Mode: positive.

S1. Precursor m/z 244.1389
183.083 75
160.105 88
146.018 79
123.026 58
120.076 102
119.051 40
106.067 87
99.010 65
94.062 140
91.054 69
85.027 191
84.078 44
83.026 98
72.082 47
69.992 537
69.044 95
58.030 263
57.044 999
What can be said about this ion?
Fragments with one fitting formula: 69.044 C3H5N2+, 58.030 C2H4NO+, 57.044 C2H5N2+. Retention time: 1.0 min.

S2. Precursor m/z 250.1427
222.116 116
204.098 130
194.076 153
193.073 999
192.068 463
181.083 83
177.074 119
176.070 542 C10H10NO2+ (C4H10O lost)
165.059 148
165.044 132
164.071 128 C9H10NO2+ (C5H10O lost)
151.063 117
137.046 413
123.032 164
120.080 88 C8H10N+ (C6H10O3 lost)
71.050 84 C4H7O+ (C10H13NO2 lost)
70.053 98
58.068 95
What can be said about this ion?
Ion formula probably C14H20NO3+. Retention time: 0.8 min.

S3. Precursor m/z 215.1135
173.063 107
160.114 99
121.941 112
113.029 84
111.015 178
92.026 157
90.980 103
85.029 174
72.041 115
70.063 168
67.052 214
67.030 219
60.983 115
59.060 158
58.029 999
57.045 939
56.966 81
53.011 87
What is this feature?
Fragments with one fitting formula: 67.030 C3H3N2+, 59.060 C2H7N2+, 58.029 C2H4NO+, 57.045 C2H5N2+. Retention time: 0.7 min.

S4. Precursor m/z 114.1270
90.046 88
89.035 214
88.918 126
87.910 67
72.938 122
71.063 75
70.066 999 C4H8N+ (C3H8 lost)
68.998 36
68.048 78
67.982 42
65.982 121
64.029 362
63.021 79
58.064 655 C3H8N+ (C4H8 lost)
56.963 116
55.933 588
50.015 38
Annotation?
Ion formula C7H16N+; adduct and structure open. Retention time: 0.7 min.
Chance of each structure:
- mepiquat, C[N+]1(C)CCCCC1 as [M]+ (30%)
- 1,4-Dimethylpiperidine, CC1CCN(C)CC1 as [M+H]+ (6%)
- 1,1,3-trimethylpyrrolidin-1-ium, CC1CC[N+](C)(C)C1 as [M]+ (5%)
- not listed (59%)

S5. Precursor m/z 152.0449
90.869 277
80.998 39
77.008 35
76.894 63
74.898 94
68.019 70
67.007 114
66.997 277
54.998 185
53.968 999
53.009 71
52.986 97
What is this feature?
Ion formula C6H6N3O2+; adduct and structure open. Another ion of the same compound would help confirm this. Some main peaks are unassigned, so the spectrum may be mixed. Retention time: 0.4 min.

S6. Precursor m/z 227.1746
181.131 118
155.125 43
149.106 53 C9H13N2+ (C3H10O2 lost)
124.094 121
124.077 83 C7H10NO+ (C5H13NO lost)
123.091 999 C7H11N2+ (C5H12O2 lost)
96.066 86
96.044 60 C5H6NO+ (C7H17NO lost)
95.062 307 C5H7N2+ (C7H16O2 lost)
94.065 96 C6H8N+ (C6H15NO2 lost)
93.044 51 C5H5N2+ (C7H18O2 lost)
81.044 96 C4H5N2+ (C8H18O2 lost)
79.057 67
72.081 123 C4H10N+ (C8H13NO2 lost)
70.066 127 C4H8N+ (C8H15NO2 lost)
67.042 54
59.049 131 C3H7O+ (C9H16N2O lost)
56.049 61 C3H6N+ (C9H17NO2 lost)
What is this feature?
Ion formula probably C12H23N2O2+. Retention time: 0.7 min.
Chance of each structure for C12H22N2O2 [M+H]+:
- Cyclo-(Leu-Ile), CCC(C)C1N=C(O)C(CC(C)C)N=C1O (14%)
- not listed (86%)

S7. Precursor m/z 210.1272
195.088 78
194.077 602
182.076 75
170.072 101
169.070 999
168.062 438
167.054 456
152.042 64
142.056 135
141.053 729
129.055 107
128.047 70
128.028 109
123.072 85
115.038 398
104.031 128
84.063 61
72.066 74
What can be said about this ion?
Ion formula C15H16N+; adduct and structure open. A better scan would help confirm this. Some main peaks are unassigned, so the spectrum may be mixed. Retention time: 0.9 min.

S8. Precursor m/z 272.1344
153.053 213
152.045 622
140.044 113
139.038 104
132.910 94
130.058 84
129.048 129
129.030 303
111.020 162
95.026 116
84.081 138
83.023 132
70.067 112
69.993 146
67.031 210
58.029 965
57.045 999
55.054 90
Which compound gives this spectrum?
Fragments with one fitting formula: 84.081 C5H10N+, 83.023 C3H3N2O+, 58.029 C2H4NO+, 57.045 C2H5N2+, 55.054 C4H7+. Retention time: 0.6 min.

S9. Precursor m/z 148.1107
132.079 251 C9H10N+ (CH4 lost)
121.085 211
120.080 210 C8H10N+ (C2H4 lost)
118.063 183
117.057 472
107.073 755
106.066 754 C7H8N+ (C3H6 lost)
105.055 302
94.037 174
91.055 240 C7H7+ (C3H7N lost)
79.053 561 C6H7+ (C4H7N lost)
78.046 474
77.039 999 C6H5+ (C4H9N lost)
72.938 494
67.054 174 C5H7+ (C5H7N lost)
65.037 285 C5H5+ (C5H9N lost)
55.935 237
55.054 179 C4H7+ (C6H7N lost)
Identity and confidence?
Likely formula C10H13N ([M+H]+, ion C10H14N+). Retention time: 0.5 min.

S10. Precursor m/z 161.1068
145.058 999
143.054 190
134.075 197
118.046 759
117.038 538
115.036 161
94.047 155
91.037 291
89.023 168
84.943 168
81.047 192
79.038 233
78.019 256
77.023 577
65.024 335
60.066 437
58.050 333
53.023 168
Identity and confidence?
Ion formula C10H13N2+; adduct and structure open. A better scan would help confirm this. Some main peaks are unassigned, so the spectrum may be mixed. Retention time: 0.9 min.

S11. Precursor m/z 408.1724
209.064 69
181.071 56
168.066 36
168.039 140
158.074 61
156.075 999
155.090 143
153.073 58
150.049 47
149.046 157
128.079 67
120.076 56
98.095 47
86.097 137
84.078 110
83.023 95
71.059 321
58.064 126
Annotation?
Fragments with one fitting formula: 168.039 C6H6N3O3+, 86.097 C5H12N+, 83.023 C3H3N2O+, 71.059 C3H7N2+, 58.064 C3H8N+. Retention time: 1.0 min.

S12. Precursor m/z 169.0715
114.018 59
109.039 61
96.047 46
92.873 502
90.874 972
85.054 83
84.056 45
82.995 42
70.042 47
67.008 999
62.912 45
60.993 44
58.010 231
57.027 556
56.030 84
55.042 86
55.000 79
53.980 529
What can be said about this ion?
Ion formula C6H9N4O2+; adduct and structure open. A better scan would help confirm this. Some main peaks are unassigned, so the spectrum may be mixed. Retention time: 0.3 min.

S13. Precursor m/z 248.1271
221.098 305
220.097 656 C12H14NO3+ (C2H4 lost)
202.088 865 C12H12NO2+ (C2H6O lost)
193.071 352
178.048 715 C9H8NO3+ (C5H10 lost)
174.057 385
164.070 421 C9H10NO2+ (C5H8O lost)
162.055 309 C9H8NO2+ (C5H10O lost)
161.049 411
137.048 999
124.048 359
122.026 890
121.084 415
120.081 301 C8H10N+ (C6H8O3 lost)
91.052 303
88.031 299
86.095 400 C5H12N+ (C9H6O3 lost)
56.051 336 C3H6N+ (C11H12O3 lost)
Best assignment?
Ion formula probably C14H18NO3+. Retention time: 0.8 min.

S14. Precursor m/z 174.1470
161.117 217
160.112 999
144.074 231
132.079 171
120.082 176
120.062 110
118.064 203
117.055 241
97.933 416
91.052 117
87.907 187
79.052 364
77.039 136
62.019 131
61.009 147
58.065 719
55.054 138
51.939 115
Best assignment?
Fragments with one fitting formula: 58.065 C3H8N+, 55.054 C4H7+. Retention time: 0.7 min.

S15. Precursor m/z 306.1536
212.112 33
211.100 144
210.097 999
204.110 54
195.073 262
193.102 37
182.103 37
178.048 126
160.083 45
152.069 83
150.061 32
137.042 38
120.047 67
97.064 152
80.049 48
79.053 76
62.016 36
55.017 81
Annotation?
Ranked ion formulas (unconfirmed): C13H24NO7+ (69% of fragment height). Assuming C13H24NO7+: main product ions: 210.097 C7H16NO6+, 97.064 C6H9O+, 79.053 C6H7+, 55.017 C3H3O+. Retention time: 0.6 min.

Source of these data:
Study organism: Marine sponges, algae and tunicates
Study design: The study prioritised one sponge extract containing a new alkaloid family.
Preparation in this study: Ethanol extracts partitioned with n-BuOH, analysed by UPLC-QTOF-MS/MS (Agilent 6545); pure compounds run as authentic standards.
Material: marine sponge n-BuOH extract
Extract: n-BuOH partition of EtOH extract
Method: UPLC-QTOF MS/MS, Agilent 6545
Data set: Marine Specimens Lab
